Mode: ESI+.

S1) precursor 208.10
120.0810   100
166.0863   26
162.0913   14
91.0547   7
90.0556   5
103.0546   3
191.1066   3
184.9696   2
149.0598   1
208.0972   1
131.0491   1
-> By mass alone: 90.0556 C3H8NO2+. Retention time: 122 s.

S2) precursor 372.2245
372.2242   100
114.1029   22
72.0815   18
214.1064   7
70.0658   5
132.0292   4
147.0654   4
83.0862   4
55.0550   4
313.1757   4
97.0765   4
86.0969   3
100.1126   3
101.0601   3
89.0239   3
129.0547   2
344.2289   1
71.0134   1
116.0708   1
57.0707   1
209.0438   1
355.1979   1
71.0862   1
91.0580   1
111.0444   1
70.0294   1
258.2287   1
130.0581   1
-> By mass alone: 147.0654 C6H11O4+, 129.0547 C6H9O3+, 116.0708 C5H10NO2+, 114.1029 C5H12N3+, 101.0601 C5H9O2+, 100.1126 C6H14N+, 97.0765 C5H9N2+, 89.0239 C3H5O3+, 86.0969 C5H12N+. Possible markers: 86.0969 (leucine or isoleucine immonium). Retention time: 120 s.

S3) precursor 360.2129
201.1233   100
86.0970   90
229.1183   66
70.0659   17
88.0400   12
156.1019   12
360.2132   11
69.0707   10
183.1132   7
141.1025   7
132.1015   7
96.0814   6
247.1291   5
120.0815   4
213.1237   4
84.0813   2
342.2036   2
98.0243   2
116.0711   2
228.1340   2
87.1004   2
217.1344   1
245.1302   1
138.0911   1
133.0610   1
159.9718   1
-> By mass alone: 156.1019 C8H14NO2+, 141.1025 C7H13N2O+, 96.0814 C6H10N+, 86.0970 C5H12N+. Possible markers: 86.0970 (leucine or isoleucine immonium). Retention time: 128 s.

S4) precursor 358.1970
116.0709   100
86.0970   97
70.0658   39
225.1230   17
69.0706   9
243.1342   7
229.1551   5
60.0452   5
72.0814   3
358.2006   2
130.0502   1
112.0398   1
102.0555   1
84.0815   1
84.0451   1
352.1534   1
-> By mass alone: 116.0709 C5H10NO2+, 86.0970 C5H12N+. Possible markers: 86.0970 (leucine or isoleucine immonium). Retention time: 122 s.

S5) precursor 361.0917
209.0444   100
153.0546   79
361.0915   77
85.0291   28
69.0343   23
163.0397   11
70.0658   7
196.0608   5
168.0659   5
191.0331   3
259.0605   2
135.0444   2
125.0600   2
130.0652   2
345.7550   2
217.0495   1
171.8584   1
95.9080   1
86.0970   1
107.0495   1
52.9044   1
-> By mass alone: 168.0659 C8H10NO3+, 153.0546 C8H9O3+. Retention time: 142 s.

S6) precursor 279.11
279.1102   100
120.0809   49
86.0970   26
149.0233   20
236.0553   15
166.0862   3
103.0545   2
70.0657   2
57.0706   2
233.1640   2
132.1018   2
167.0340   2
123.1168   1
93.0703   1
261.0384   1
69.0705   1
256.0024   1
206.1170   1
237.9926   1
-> By mass alone: 120.0809 C8H10N+, 86.0970 C5H12N+. Possible markers: 120.0809 (phenylalanine immonium), 86.0970 (leucine or isoleucine immonium). Retention time: 131 s.

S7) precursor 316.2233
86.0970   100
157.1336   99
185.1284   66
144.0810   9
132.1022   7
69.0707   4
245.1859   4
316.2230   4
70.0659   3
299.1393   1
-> By mass alone: 157.1336 C8H17N2O+, 132.1022 C6H14NO2+, 86.0970 C5H12N+. Possible markers: 86.0970 (leucine or isoleucine immonium). Retention time: 125 s.

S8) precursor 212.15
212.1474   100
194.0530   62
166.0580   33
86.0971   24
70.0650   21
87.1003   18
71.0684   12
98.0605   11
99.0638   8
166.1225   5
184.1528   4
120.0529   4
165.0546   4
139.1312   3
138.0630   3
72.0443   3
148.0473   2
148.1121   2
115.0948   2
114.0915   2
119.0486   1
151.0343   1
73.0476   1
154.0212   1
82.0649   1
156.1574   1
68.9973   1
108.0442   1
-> By mass alone: 166.1225 C10H16NO+. Retention time: 121 s.

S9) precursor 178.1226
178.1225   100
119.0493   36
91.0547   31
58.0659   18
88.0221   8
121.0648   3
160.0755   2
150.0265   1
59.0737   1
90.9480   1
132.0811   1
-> By mass alone: 121.0648 C8H9O+, 91.0547 C7H7+. Possible markers: 91.0547 (benzyl or tropylium). Retention time: 133 s.

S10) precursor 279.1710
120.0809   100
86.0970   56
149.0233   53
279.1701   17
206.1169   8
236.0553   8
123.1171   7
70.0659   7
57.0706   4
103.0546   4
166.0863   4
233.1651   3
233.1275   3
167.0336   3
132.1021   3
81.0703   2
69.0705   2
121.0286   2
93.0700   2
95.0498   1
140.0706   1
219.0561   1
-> By mass alone: 149.0233 C8H5O3+, 123.1171 C9H15+, 120.0809 C8H10N+, 86.0970 C5H12N+. Possible markers: 149.0233 (phthalate), 120.0809 (phenylalanine immonium), 86.0970 (leucine or isoleucine immonium). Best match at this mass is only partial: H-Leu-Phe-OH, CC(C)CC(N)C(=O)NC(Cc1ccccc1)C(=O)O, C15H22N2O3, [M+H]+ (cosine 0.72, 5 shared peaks). Retention time: 133 s.

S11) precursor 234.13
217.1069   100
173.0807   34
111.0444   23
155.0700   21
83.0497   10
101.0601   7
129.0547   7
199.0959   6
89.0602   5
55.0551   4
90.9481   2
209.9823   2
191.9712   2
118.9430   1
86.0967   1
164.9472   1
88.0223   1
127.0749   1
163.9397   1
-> Unassigned. Retention time: 129 s.

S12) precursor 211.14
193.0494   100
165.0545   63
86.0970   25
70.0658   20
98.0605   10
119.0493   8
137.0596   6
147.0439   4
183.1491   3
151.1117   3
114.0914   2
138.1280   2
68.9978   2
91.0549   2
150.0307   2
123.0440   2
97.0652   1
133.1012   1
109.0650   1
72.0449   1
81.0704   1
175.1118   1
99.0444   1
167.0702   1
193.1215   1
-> Unassigned. Retention time: 129 s.

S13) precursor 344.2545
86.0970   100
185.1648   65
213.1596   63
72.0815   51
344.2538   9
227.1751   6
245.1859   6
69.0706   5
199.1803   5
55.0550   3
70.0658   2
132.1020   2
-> By mass alone: 86.0970 C5H12N+. Possible markers: 86.0970 (leucine or isoleucine immonium). Retention time: 130 s.

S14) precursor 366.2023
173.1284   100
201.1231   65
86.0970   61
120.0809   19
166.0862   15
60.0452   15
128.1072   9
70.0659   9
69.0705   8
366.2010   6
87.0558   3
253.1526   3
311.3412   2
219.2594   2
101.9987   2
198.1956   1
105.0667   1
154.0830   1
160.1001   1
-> By mass alone: 173.1284 C8H17N2O2+, 128.1072 C7H14NO+, 120.0809 C8H10N+, 86.0970 C5H12N+, 69.0705 C5H9+. Possible markers: 120.0809 (phenylalanine immonium), 86.0970 (leucine or isoleucine immonium). Retention time: 135 s.

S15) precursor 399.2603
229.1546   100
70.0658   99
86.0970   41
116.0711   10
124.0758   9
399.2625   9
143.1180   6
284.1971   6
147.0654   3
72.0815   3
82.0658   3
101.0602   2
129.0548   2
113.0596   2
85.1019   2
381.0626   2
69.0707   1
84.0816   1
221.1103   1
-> By mass alone: 143.1180 C7H15N2O+, 124.0758 C7H10NO+, 116.0711 C5H10NO2+, 86.0970 C5H12N+. Possible markers: 86.0970 (leucine or isoleucine immonium). Retention time: 138 s.

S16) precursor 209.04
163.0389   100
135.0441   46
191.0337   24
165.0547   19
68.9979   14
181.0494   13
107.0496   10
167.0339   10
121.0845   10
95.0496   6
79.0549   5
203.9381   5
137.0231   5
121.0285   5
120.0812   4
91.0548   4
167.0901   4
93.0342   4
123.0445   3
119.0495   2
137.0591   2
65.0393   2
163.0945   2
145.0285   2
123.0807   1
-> By mass alone: 107.0496 C7H7O+, 95.0496 C6H7O+. Retention time: 124 s.

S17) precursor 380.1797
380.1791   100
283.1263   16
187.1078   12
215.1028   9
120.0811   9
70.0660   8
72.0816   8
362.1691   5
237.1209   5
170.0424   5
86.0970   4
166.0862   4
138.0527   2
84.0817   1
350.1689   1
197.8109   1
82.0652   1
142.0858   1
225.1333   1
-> By mass alone: 120.0811 C8H10N+, 86.0970 C5H12N+, 82.0652 C5H8N+. Possible markers: 120.0811 (phenylalanine immonium), 86.0970 (leucine or isoleucine immonium). Retention time: 123 s.

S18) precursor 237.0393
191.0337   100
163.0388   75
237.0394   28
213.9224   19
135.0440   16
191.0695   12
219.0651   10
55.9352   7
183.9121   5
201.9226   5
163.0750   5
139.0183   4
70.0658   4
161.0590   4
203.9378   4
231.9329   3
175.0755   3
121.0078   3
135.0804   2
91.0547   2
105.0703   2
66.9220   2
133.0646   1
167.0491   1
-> Unassigned. Retention time: 134 s.

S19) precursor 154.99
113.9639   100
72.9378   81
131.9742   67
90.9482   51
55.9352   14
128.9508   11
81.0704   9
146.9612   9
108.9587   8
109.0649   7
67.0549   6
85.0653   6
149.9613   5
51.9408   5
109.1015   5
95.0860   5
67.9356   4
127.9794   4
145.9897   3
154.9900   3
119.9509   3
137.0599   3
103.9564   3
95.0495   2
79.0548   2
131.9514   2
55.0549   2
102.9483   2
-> Likely inorganic or metal-containing ion. Retention time: 136 s.

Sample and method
Organism or sample type: Penicillium brevicompactum
Mass spectrometer: Q Exactive Plus
Preparation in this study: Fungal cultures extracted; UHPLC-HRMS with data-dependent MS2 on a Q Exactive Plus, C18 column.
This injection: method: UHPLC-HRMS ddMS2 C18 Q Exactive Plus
Data set: environmental fungi dataset 01
